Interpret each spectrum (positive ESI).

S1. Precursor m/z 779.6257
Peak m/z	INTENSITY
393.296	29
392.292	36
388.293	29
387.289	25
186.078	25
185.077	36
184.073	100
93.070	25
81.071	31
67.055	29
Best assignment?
Tentatively the lipid PC 34:0 (C42H84NO8P, [M+NH4]+). Confidence 0.65. Eluted at 19.3 min.
Assigned peaks: 392.292 = C20H43NO4P+; 387.289 = C25H39O3+; 93.070 = C7H9+; 81.071 = C6H9+; 67.055 = C5H7+

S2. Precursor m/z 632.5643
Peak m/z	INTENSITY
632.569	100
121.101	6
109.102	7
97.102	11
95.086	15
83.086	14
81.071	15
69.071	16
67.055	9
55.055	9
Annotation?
Small ions: 121.101 C9H13+, 109.102 C8H13+, 97.102 C7H13+, 95.086 C7H11+, 83.086 C6H11+, 81.071 C6H9+, 69.071 C5H9+, 67.055 C5H7+, 55.055 C4H7+. Eluted at 19.2 min.

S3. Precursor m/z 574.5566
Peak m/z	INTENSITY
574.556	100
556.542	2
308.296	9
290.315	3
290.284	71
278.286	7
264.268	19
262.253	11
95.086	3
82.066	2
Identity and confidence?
Composition C38H72NO2+; not identified further. Eluted at 19.3 min.

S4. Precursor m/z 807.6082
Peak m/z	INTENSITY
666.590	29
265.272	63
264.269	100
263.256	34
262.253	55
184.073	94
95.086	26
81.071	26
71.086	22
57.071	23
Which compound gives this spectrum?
Small ions: 95.086 C7H11+, 81.071 C6H9+, 71.086 C5H11+. Eluted at 19.3 min.

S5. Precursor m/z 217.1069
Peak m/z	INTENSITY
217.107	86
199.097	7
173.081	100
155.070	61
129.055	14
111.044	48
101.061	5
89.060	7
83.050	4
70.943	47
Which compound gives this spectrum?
[M+H]+ of C10H16O5; best candidate, uncertain: Lactone G (AA-DEG), O=C1CCCCC(=O)OCCOCCO1. Confidence 0.60. Eluted at 19.3 min.
Assigned peaks: 217.107 = C10H17O5+ precursor; 199.097 = C10H15O4+ (loss of H2O); 173.081 = C8H13O4+ (loss of C2H4O); 155.070 = C8H11O3+ (loss of C2H6O2); 129.055 = C6H9O3+ (loss of C4H8O2); 111.044 = C6H7O2+ (loss of C4H10O3); 101.061 = C5H9O2+ (loss of C5H8O3); 89.060 = C4H9O2+ (loss of C6H8O3); 83.050 = C5H7O+ (loss of C5H10O4)
Structure candidates for C10H16O5 [M+H]+, most likely first: Lactone G (AA-DEG), O=C1CCCCC(=O)OCCOCCO1, p=0.60; not listed, p=0.40

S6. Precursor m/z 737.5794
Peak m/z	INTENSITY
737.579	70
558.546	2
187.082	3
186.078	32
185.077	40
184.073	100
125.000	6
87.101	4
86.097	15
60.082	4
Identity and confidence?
Small ions: 86.097 C5H12N+. Ranked ion formulas (unconfirmed): C39H82N2O8P+ 0.42. Eluted at 19.3 min.

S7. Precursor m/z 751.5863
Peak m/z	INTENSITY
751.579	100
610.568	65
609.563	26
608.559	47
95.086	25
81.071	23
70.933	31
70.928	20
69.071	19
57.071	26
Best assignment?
Small ions: 95.086 C7H11+, 81.071 C6H9+, 69.071 C5H9+. Eluted at 19.2 min.

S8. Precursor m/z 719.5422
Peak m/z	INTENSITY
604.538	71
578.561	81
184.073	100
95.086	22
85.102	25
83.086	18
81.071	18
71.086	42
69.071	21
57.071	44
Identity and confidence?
Best ion formula, uncertain: C39H77NO8P+. What was isolated is the M+1 isotope of that ion. Confidence 0.63. Eluted at 19.3 min.

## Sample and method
Species: Mus musculus
Instrument: Q Exactive
Genotype: wild type
Method: reverse phase LC, Q Exactive, positive mode
Material: whole brain
Extract: chloroform lipid extract, 3x diluted
Title: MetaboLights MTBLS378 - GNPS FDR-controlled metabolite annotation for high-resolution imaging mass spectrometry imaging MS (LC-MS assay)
